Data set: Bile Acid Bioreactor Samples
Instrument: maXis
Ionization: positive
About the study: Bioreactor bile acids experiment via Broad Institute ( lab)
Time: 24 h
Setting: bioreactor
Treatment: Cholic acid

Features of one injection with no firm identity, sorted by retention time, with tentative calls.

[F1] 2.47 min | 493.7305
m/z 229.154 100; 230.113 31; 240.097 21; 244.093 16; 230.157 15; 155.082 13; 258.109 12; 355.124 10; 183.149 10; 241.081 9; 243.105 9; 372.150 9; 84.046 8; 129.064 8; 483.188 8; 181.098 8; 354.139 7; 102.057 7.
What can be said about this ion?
Unassigned.

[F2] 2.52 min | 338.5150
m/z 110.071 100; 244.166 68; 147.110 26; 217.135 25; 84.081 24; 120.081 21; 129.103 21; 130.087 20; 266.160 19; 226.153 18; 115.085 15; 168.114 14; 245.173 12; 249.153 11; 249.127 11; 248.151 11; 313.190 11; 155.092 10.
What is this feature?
By mass alone: 120.081 C8H10N+, 110.071 C5H8N3+, 84.081 C5H10N+.

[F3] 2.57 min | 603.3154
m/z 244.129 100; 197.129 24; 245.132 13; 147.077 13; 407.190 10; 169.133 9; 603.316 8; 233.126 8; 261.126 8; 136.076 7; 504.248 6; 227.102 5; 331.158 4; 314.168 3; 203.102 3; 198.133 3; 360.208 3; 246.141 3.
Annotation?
Likely CC(C)C(N)C(=O)N1CCCC1C(=O)NC(Cc1ccc(O)cc1)C(=O)N1CCCC1C(=O)NC(CCC(N)=O)C(=O)O or a close isomer (C29H42N6O8, [M+H]+).
Candidates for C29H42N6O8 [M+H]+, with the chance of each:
CC(C)C(N)C(=O)N1CCCC1C(=O)NC(Cc1ccc(O)cc1)C(=O)N1CCCC1C(=O)NC(CCC(N)=O)C(=O)O 0.77
none of these 0.23
Peak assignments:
m/z 136.076 C8H10NO+
m/z 147.077 C5H11N2O3+
m/z 169.133 C9H17N2O+
m/z 197.129 C10H17N2O2+
m/z 227.102 C10H15N2O4+
m/z 244.129 C10H18N3O4+
m/z 331.158 C8H23N6O8+
m/z 603.316 C29H43N6O8+ (precursor)

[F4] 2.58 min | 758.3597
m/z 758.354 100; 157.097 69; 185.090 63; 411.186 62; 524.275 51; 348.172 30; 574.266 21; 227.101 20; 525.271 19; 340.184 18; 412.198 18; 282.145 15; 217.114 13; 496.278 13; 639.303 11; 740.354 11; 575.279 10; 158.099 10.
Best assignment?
Tentative composition C32H52N7O14+.
Peak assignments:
m/z 157.097 C7H13N2O2+
m/z 185.090 C6H11N5O2+•
m/z 282.145 C13H20N3O4+
m/z 348.172 C9H26N5O9+
m/z 639.303 C31H41N7O8+•
m/z 758.354 C32H52N7O14+ (precursor)

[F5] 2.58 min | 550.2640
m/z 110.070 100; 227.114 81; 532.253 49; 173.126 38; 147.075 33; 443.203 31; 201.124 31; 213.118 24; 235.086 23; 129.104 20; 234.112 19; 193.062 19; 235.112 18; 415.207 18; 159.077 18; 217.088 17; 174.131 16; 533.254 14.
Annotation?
Losses from the precursor: H2O to 532.253. By mass alone: 159.077 C6H11N2O3+.

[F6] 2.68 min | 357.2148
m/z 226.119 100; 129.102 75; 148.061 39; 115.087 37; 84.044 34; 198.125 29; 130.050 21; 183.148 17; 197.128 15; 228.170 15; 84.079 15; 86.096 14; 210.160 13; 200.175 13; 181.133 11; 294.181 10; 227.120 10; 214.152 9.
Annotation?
C16H29N4O5+; most likely C16H28N4O5 as [M+H]+. No structure assigned.
Candidates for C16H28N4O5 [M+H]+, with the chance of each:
Pro-Gln-Ile, CCC(C)C(NC(=O)C(CCC(N)=O)NC(=O)C1CCCN1)C(=O)O 0.16
none of these 0.84
Peak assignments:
m/z 84.044 C4H6NO+
m/z 86.096 C5H12N+
m/z 115.087 C5H11N2O+
m/z 129.102 C6H13N2O+
m/z 130.050 C5H8NO3+
m/z 181.133 C10H17N2O+ (C6H12N2O4 lost)
m/z 183.148 C10H19N2O+ (C6H10N2O4 lost)
m/z 197.128 C10H17N2O2+ (C6H12N2O3 lost)
m/z 200.175 C10H22N3O+ (C6H7NO4 lost)
m/z 210.160 C11H20N3O+ (C5H9NO4 lost)
m/z 226.119 C10H16N3O3+ (C6H13NO2 lost)
m/z 228.170 C11H22N3O2+ (C5H7NO3 lost)
m/z 294.181 C15H24N3O3+ (CH5NO2 lost)

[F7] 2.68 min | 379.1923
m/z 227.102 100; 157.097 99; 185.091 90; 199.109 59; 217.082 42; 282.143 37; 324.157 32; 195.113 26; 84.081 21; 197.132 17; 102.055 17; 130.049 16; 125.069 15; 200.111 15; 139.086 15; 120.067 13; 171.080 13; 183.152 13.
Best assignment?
By mass alone: 157.097 C7H13N2O2+, 130.049 C5H8NO3+, 102.055 C4H8NO2+, 84.081 C5H10N+.

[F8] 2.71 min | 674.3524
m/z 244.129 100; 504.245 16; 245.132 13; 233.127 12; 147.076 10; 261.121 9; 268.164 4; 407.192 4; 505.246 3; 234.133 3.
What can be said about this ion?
[M+H]+ of C32H47N7O9; a weak lead is CC(N)C(=O)NC(C(=O)N1CCCC1C(=O)NC(Cc1ccc(O)cc1)C(=O)N1CCCC1C(=O)NC(CCC(N)=O)C(=O)O)C(C)C or something close to it.
Candidates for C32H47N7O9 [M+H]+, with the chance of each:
CC(N)C(=O)NC(C(=O)N1CCCC1C(=O)NC(Cc1ccc(O)cc1)C(=O)N1CCCC1C(=O)NC(CCC(N)=O)C(=O)O)C(C)C 0.51
none of these 0.49
Peak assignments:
m/z 147.076 C5H11N2O3+
m/z 233.127 C11H15N5O+•
m/z 244.129 C10H18N3O4+
m/z 504.245 C24H34N5O7+ (C8H14N2O2 lost)

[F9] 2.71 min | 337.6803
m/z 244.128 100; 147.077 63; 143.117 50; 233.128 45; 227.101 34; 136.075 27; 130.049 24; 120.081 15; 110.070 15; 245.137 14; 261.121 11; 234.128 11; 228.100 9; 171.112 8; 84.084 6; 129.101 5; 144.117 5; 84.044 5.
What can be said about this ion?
By mass alone: 130.049 C5H8NO3+, 120.081 C8H10N+.

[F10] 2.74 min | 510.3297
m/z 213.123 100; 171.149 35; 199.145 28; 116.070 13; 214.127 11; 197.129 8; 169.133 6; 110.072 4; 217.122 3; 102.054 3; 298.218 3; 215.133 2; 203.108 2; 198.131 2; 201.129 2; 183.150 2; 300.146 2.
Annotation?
Likely CC(C)C(N)C(=O)NC(C(=O)NC(C(=O)N1CCCC1C(=O)N1CCCC1C(=O)O)C(C)C)C(C)C or a close isomer (C25H43N5O6, [M+H]+).
Candidates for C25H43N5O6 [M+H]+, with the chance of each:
CC(C)C(N)C(=O)NC(C(=O)NC(C(=O)N1CCCC1C(=O)N1CCCC1C(=O)O)C(C)C)C(C)C 0.75
none of these 0.25
Peak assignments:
m/z 110.072 C5H8N3+
m/z 116.070 C5H10NO2+
m/z 169.133 C9H17N2O+
m/z 171.149 C9H19N2O+
m/z 197.129 C10H17N2O2+
m/z 199.145 C10H19N2O2+
m/z 213.123 C10H17N2O3+

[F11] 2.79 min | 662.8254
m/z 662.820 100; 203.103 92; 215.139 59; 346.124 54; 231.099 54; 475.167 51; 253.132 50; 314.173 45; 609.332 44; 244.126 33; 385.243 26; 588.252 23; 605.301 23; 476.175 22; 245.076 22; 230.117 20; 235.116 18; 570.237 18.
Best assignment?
Not annotated.

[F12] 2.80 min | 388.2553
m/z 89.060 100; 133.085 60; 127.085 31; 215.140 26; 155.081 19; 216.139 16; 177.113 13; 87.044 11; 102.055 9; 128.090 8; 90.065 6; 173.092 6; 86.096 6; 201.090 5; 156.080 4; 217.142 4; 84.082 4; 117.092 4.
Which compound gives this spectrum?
[M+NH4]+ of C16H34O9, probably Octaethylene glycol, OCCOCCOCCOCCOCCOCCOCCOCCO. Class: Organooxygen compounds. This scan alone may not settle the call.
Candidates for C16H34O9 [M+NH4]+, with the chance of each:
Octaethylene glycol, OCCOCCOCCOCCOCCOCCOCCOCCO 0.85
none of these 0.15
Peak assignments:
m/z 87.044 C4H7O2+
m/z 89.060 C4H9O2+ from *CCOCCO
m/z 133.085 C6H13O3+ from *CCOCCOCCO
m/z 156.080 C11H10N+
m/z 177.113 C8H17O4+ from *CCOCCOCCOCCO
m/z 201.090 C13H13O2+ (C3H25NO7 lost)

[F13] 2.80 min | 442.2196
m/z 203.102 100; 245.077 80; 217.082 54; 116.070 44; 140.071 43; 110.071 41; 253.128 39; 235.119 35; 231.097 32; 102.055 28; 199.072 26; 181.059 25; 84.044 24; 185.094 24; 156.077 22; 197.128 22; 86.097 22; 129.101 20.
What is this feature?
Tentative formulas, best first: C20H32N3O8+ (92% of fragment height). By mass alone: 140.071 C7H10NO2+, 116.070 C5H10NO2+, 110.071 C5H8N3+, 102.055 C4H8NO2+, 84.044 C4H6NO+.

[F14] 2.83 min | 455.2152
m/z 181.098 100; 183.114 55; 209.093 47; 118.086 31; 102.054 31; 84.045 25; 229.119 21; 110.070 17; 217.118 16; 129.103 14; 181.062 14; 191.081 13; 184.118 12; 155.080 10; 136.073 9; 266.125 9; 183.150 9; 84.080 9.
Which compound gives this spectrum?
C20H31N4O8+; most likely C20H32N4O9 as [M+H-H2O]+. No structure assigned. This scan alone may not settle the call.
Candidates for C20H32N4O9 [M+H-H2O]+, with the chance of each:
CC(C)C(NC(=O)C(CCC(=O)O)NC(=O)C1CCCN1C(=O)C(N)CCC(=O)O)C(=O)O (in silico) 0.13
none of these 0.87
Peak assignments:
m/z 102.054 C4H8NO2+
m/z 118.086 C5H12NO2+
m/z 129.103 C6H13N2O+
m/z 181.062 C8H9N2O3+
m/z 181.098 C9H13N2O2+
m/z 183.150 C10H19N2O+
m/z 191.081 C10H11N2O2+
m/z 209.093 C10H13N2O3+
m/z 217.118 C9H17N2O4+
m/z 229.119 C10H17N2O4+

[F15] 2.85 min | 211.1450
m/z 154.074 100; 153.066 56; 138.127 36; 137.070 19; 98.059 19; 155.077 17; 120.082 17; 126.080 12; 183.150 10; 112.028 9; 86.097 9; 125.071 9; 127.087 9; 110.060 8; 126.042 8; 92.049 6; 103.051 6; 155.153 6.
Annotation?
[M+H]+ of C11H18N2O2; a weak lead is Cyclo(proline-leucine), CC(C)CC1NC(=O)C2CCCN2C1=O or something close to it. Class: Carboxylic acids and derivatives.
Candidates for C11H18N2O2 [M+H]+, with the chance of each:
Cyclo(proline-leucine), CC(C)CC1NC(=O)C2CCCN2C1=O 0.56
CC(C)CC1C(=O)NC2CCCN2C1=O 0.03
none of these 0.41
Peak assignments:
m/z 86.097 C5H12N+ (C6H7NO2 lost)
m/z 92.049 C6H6N+ (C5H13NO2 lost)
m/z 103.051 C3H7N2O2+ (C8H12 lost)
m/z 110.060 C6H8NO+ (C5H11NO lost)
m/z 125.071 C6H9N2O+ (C5H10O lost)
m/z 127.087 C6H11N2O+ (C5H8O lost)
m/z 137.070 C7H9N2O+ (C4H10O lost)
m/z 138.127 C9H16N+ (C2H3NO2 lost)
m/z 153.066 C7H9N2O2+ (C4H10 lost)
m/z 154.074 C7H10N2O2+•
m/z 183.150 C10H19N2O+ (CO lost)

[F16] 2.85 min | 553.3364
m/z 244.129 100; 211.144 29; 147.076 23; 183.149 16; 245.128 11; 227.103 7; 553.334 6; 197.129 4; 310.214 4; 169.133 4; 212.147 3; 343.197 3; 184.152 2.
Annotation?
[M+H]+ of C26H44N6O7; a weak lead is CC(C)CC(N)C(=O)N1CCCC1C(=O)NC(C(=O)N1CCCC1C(=O)NC(CCC(N)=O)C(=O)O)C(C)C or something close to it.
Candidates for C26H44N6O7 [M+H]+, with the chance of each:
CC(C)CC(N)C(=O)N1CCCC1C(=O)NC(C(=O)N1CCCC1C(=O)NC(CCC(N)=O)C(=O)O)C(C)C 0.54
CCC(C)C(N)C(=O)N1CCCC1C(=O)NC(C(=O)N1CCCC1C(=O)NC(CCC(N)=O)C(=O)O)C(C)C (in silico) 0.07
none of these 0.39
Peak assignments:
m/z 147.076 C5H11N2O3+
m/z 183.149 C10H19N2O+
m/z 197.129 C10H17N2O2+
m/z 211.144 C11H19N2O2+
m/z 244.129 C10H18N3O4+
m/z 245.128 C14H17N2O2+
m/z 553.334 C26H45N6O7+ (precursor)

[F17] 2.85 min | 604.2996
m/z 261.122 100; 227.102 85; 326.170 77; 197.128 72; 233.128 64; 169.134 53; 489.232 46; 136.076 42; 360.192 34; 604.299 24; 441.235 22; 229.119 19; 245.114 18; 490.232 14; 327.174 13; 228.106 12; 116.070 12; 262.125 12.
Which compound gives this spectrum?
Likely beta-casochemotide-1, CC(C)C(NC(=O)C1CCCN1C(=O)C(N)Cc1ccc(O)cc1)C(=O)NC(CCC(=O)O)C(=O)N1CCCC1C(=O)O or a close isomer (C29H41N5O9, [M+H]+).
Candidates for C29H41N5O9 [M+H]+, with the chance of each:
beta-casochemotide-1, CC(C)C(NC(=O)C1CCCN1C(=O)C(N)Cc1ccc(O)cc1)C(=O)NC(CCC(=O)O)C(=O)N1CCCC1C(=O)O 0.74
none of these 0.26
Peak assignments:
m/z 116.070 C5H10NO2+
m/z 136.076 C8H10NO+
m/z 169.134 C9H17N2O+
m/z 197.128 C10H17N2O2+
m/z 227.102 C10H15N2O4+
m/z 233.128 C13H17N2O2+
m/z 245.114 C10H17N2O5+
m/z 326.170 C15H24N3O5+
m/z 360.192 C19H26N3O4+
m/z 441.235 C20H33N4O7+ (C9H9NO2 lost)
m/z 604.299 C29H42N5O9+ (precursor)

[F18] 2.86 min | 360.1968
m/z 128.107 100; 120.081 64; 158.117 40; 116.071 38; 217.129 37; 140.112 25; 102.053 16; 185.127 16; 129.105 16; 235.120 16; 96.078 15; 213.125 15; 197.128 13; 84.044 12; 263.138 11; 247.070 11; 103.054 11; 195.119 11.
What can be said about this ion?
C16H30N3O4S+; most likely C16H29N3O4S as [M+H]+. No structure assigned. This scan alone may not settle the call.
Candidates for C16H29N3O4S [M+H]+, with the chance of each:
Met-Pro-Ile, CCC(C)C(NC(=O)C1CCCN1C(=O)C(N)CCSC)C(=O)O 0.21
Met-Pro-Leu, CSCCC(N)C(=O)N1CCCC1C(=O)NC(CC(C)C)C(=O)O 0.17
none of these 0.62
Peak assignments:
m/z 84.044 C4H6NO+
m/z 103.054 C8H7+
m/z 116.071 C5H10NO2+
m/z 120.081 C8H10N+
m/z 128.107 C7H14NO+
m/z 158.117 C8H16NO2+
m/z 197.128 C10H17N2O2+ (C6H13NO2S lost)
m/z 213.125 C13H15N3+•
m/z 235.120 C13H17NO3+•
m/z 263.138 C14H19N2O3+ (C2H11NOS lost)

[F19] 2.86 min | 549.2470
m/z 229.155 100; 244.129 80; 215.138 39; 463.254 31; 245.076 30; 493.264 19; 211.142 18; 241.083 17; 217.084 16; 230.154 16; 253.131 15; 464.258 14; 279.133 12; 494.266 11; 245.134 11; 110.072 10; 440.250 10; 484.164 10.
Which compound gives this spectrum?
No confident match or formula.

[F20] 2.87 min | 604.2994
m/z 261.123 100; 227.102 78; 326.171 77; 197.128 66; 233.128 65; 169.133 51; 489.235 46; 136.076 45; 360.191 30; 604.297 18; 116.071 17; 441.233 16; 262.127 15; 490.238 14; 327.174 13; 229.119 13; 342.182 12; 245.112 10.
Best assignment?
Likely beta-casochemotide-1, CC(C)C(NC(=O)C1CCCN1C(=O)C(N)Cc1ccc(O)cc1)C(=O)NC(CCC(=O)O)C(=O)N1CCCC1C(=O)O or a close isomer (C29H41N5O9, [M+H]+).
Candidates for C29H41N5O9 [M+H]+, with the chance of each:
beta-casochemotide-1, CC(C)C(NC(=O)C1CCCN1C(=O)C(N)Cc1ccc(O)cc1)C(=O)NC(CCC(=O)O)C(=O)N1CCCC1C(=O)O 0.74
none of these 0.26
Peak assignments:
m/z 116.071 C5H10NO2+
m/z 136.076 C8H10NO+
m/z 169.133 C9H17N2O+
m/z 197.128 C10H17N2O2+
m/z 227.102 C10H15N2O4+
m/z 229.119 C10H17N2O4+
m/z 233.128 C13H17N2O2+
m/z 245.112 C10H17N2O5+
m/z 261.123 C14H17N2O3+
m/z 326.171 C15H24N3O5+
m/z 360.191 C19H26N3O4+
m/z 441.233 C20H33N4O7+ (C9H9NO2 lost)
m/z 489.235 C24H33N4O7+ (C5H9NO2 lost)
m/z 604.297 C29H42N5O9+ (precursor)

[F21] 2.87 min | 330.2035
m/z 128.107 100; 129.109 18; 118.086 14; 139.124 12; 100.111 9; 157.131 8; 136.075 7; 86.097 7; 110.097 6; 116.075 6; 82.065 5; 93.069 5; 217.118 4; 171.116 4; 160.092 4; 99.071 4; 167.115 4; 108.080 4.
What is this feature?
C15H28N3O5+; most likely C15H27N3O5 as [M+H]+. No structure assigned. This scan alone may not settle the call.
Peak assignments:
m/z 82.065 C5H8N+
m/z 86.097 C5H12N+
m/z 100.111 C6H14N+
m/z 110.097 C7H12N+
m/z 118.086 C5H12NO2+
m/z 128.107 C7H14NO+
m/z 136.075 C8H10NO+ (C7H18N2O4 lost)
m/z 217.118 C9H17N2O4+ (C6H11NO lost)

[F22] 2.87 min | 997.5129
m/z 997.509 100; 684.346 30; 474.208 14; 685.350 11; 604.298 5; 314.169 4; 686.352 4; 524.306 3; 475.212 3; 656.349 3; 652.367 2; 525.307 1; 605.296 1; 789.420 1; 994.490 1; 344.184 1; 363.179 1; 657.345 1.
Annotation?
C46H69N12O13+; most likely C46H68N12O13 as [M+H]+. No structure assigned.
Candidates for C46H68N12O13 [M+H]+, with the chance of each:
CC(C)CC(NC(=O)C1CCCN1C(=O)C(CCC(N)=O)NC(=O)C(Cc1cnc[nH]1)NC(=O)C1CCCN1C(=O)C1CCC(=O)N1)C(=O)N1CCCC1C(=O)N1CCCC1C(=O)NC(C(=O)O)C(C)O (in silico) 0.08
CCC(C)C(NC(=O)C1CCCN1C(=O)C(CCC(N)=O)NC(=O)C(Cc1cnc[nH]1)NC(=O)C1CCCN1C(=O)C1CCC(=O)N1)C(=O)N1CCCC1C(=O)N1CCCC1C(=O)NC(C(=O)O)C(C)O (in silico) 0.03
none of these 0.89
Peak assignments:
m/z 314.169 C10H20N9O3+
m/z 997.509 C46H69N12O13+ (precursor)

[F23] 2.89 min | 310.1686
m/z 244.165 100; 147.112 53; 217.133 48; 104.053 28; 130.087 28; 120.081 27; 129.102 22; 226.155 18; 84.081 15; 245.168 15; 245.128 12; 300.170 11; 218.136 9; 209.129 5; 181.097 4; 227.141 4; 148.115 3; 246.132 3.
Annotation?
By mass alone: 130.087 C6H12NO2+, 129.102 C6H13N2O+, 120.081 C8H10N+, 84.081 C5H10N+.

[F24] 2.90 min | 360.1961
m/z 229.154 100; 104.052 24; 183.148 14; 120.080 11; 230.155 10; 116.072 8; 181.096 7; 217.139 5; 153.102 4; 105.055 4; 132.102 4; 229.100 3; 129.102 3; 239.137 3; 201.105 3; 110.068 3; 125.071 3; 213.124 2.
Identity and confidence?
C16H30N3O4S+; most likely C16H29N3O4S as [M+H]+. No structure assigned.
Candidates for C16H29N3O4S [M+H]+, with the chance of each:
Met-Pro-Ile, CCC(C)C(NC(=O)C1CCCN1C(=O)C(N)CCSC)C(=O)O 0.26
Met-Pro-Leu, CSCCC(N)C(=O)N1CCCC1C(=O)NC(CC(C)C)C(=O)O 0.21
none of these 0.53
Peak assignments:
m/z 104.052 C4H10NS+
m/z 116.072 C5H10NO2+
m/z 120.080 C8H10N+
m/z 153.102 C8H13N2O+
m/z 181.096 C9H13N2O2+ (C7H17NO2S lost)
m/z 183.148 C10H19N2O+ (C6H11NO3S lost)
m/z 229.154 C11H21N2O3+ (C5H9NOS lost)

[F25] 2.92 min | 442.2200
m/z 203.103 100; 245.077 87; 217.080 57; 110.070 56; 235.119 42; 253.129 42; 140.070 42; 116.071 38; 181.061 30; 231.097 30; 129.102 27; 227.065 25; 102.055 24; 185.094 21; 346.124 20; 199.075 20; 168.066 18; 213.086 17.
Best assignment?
By mass alone: 168.066 C8H10NO3+, 129.102 C6H13N2O+, 116.071 C5H10NO2+, 102.055 C4H8NO2+.
